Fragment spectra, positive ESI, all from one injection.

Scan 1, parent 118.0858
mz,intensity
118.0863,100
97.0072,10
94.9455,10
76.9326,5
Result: Tentative composition C5H12NO2+. RT 6.8 min.

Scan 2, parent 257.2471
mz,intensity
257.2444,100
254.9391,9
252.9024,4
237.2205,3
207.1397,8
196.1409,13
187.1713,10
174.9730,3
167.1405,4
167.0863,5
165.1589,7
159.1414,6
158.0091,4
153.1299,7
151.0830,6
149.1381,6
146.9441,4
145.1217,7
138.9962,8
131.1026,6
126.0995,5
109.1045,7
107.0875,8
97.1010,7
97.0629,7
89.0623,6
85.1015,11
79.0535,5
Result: Fragments with one fitting formula: 97.1010 C7H13+, 85.1015 C6H13+. No formula scored well. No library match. RT 6.8 min.

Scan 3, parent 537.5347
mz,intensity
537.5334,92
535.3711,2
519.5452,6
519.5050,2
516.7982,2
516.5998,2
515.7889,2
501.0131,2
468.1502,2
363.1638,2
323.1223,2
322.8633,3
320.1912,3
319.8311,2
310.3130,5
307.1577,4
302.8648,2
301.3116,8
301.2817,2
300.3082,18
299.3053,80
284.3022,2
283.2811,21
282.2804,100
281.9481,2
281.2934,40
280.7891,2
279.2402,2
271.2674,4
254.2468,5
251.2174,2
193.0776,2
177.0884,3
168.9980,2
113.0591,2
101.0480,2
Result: [M+H]+ of C34H68N2O2; a weak lead is N-[2-(hexadecanoylamino)ethyl]hexadecanamide, CCCCCCCCCCCCCCCC(=O)NCCNC(=O)CCCCCCCCCCCCCCC or something close to it. Likely class: Fatty Acyls. This scan alone may not settle the call. RT 7.5 min.
Possible structures for C34H68N2O2 [M+H]+ (probability): 0.63 N-[2-(hexadecanoylamino)ethyl]hexadecanamide, CCCCCCCCCCCCCCCC(=O)NCCNC(=O)CCCCCCCCCCCCCCC; 0.37 none of these
Assigned peaks: 254.2468: C16H32NO+; 281.2934: C18H37N2+; 282.2804: C18H36NO+; 299.3053: C18H39N2O+; 537.5334: C34H69N2O2+ precursor

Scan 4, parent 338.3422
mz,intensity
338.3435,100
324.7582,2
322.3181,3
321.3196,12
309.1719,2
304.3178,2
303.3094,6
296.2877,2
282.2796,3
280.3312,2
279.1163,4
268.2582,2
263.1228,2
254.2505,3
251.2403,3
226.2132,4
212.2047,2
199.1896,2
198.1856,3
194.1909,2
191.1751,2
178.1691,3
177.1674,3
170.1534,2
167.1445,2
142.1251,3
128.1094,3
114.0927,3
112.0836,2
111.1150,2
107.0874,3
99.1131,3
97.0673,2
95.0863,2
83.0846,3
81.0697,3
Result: Composition C22H44NO+; not identified further. RT 7.8 min.

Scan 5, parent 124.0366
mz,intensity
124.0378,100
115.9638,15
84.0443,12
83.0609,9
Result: Tentative composition C4H7NNaO2+. This scan alone may not settle the call. RT 7.9 min.

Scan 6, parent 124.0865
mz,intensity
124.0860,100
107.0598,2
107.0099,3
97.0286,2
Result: C6H10N3+; most likely C6H9N3 as [M+H]+. No structure assigned. RT 8.5 min.

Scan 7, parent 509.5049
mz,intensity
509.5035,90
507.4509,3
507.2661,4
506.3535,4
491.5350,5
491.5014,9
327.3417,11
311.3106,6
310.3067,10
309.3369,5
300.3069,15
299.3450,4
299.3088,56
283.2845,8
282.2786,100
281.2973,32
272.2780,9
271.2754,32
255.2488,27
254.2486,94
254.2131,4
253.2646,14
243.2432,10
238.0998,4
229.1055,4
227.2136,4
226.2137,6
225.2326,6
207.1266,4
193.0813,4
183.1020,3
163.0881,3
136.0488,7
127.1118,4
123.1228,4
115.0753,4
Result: [M+H]+ of C32H64N2O2; a weak lead is N-[2-(tetradecanoylamino)ethyl]hexadecanamide, CCCCCCCCCCCCCCCC(=O)NCCNC(=O)CCCCCCCCCCCCC or something close to it. This scan alone may not settle the call. RT 9.3 min.
Possible structures for C32H64N2O2 [M+H]+ (probability): 0.67 N-[2-(tetradecanoylamino)ethyl]hexadecanamide, CCCCCCCCCCCCCCCC(=O)NCCNC(=O)CCCCCCCCCCCCC; 0.33 none of these
Assigned peaks: 115.0753: C6H11O2+; 225.2326: C14H29N2+; 243.2432: C14H31N2O+; 253.2646: C16H33N2+; 254.2486: C16H32NO+; 271.2754: C16H35N2O+; 282.2786: C18H36NO+; 509.5035: C32H65N2O2+ precursor

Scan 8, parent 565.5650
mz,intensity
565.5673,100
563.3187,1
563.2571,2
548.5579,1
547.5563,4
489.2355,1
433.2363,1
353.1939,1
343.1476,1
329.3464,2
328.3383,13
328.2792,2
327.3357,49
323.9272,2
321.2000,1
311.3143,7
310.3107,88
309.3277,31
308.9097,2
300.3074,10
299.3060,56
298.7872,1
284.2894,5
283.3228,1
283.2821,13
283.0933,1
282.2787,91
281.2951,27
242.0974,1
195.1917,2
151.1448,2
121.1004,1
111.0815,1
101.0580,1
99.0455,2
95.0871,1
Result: Likely N-[2-(hexadecanoylamino)ethyl]octadecanamide, CCCCCCCCCCCCCCCCCC(=O)NCCNC(=O)CCCCCCCCCCCCCCC or a close isomer (C36H72N2O2, [M+H]+). RT 9.5 min.
Possible structures for C36H72N2O2 [M+H]+ (probability): 0.72 N-[2-(hexadecanoylamino)ethyl]octadecanamide, CCCCCCCCCCCCCCCCCC(=O)NCCNC(=O)CCCCCCCCCCCCCCC; 0.28 none of these
Assigned peaks: 281.2951: C18H37N2+; 282.2787: C18H36NO+; 299.3060: C18H39N2O+; 309.3277: C20H41N2+; 310.3107: C20H40NO+; 327.3357: C20H43N2O+; 547.5563: C36H71N2O+ (loss of H2O); 565.5673: C36H73N2O2+ precursor

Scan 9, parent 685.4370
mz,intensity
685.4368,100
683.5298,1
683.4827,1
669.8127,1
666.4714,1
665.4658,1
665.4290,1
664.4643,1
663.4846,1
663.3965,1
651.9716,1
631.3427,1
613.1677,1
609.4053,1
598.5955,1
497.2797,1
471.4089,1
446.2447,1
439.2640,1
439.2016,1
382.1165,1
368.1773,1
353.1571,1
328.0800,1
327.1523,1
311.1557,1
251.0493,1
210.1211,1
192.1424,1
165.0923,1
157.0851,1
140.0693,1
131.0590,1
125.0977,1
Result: Composition C42H63NaO4P+; not identified further. Another ion of the same compound would help confirm this. RT 9.9 min.

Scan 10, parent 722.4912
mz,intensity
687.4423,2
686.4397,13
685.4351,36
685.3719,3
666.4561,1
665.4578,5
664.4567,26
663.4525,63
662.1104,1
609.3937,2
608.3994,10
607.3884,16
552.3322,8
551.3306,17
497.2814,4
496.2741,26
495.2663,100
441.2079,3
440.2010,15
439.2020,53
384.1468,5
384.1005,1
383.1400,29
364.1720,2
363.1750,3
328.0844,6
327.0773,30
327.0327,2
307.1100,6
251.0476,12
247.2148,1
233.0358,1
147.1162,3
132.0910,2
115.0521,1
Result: Tentative composition C44H69NO5P+. RT 9.9 min.
Assigned peaks: 327.0773: C18H16O4P+; 439.2020: C26H32O4P+; 440.2010: C25H31NO4P+; 495.2663: C30H40O4P+; 496.2741: C30H41O4P+•; 551.3306: C34H48O4P+ (loss of C10H21NO); 607.3884: C38H56O4P+ (loss of C6H13NO); 663.4525: C42H64O4P+ (loss of C2H5NO)

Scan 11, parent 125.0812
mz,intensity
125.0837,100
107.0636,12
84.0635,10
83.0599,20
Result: C5H9N4+; most likely C5H8N4 as [M+H]+. No structure assigned. RT 10.0 min.

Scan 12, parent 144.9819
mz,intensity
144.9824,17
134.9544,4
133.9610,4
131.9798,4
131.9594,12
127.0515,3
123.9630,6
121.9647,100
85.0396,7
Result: Reads as inorganic or metal-containing ion. RT 10.0 min.

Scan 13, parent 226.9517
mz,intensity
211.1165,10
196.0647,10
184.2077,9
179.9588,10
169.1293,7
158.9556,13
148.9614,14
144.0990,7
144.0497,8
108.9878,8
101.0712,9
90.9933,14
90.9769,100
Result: Probably not a sample metabolite as such: salt cluster ion, C3HO4F3Na3+. This scan alone may not settle the call. RT 10.0 min.

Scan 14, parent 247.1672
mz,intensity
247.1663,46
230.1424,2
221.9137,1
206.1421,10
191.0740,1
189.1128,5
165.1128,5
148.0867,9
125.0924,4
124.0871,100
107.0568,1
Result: Tentative composition C12H19N6+. This scan alone may not settle the call. RT 10.0 min.
Assigned peaks: 124.0871: C6H10N3+ (loss of C6H9N3); 148.0867: C8H10N3+ (loss of C4H9N3); 165.1128: C8H13N4+ (loss of C4H6N2); 189.1128: C10H13N4+ (loss of C2H6N2); 247.1663: C12H19N6+ precursor
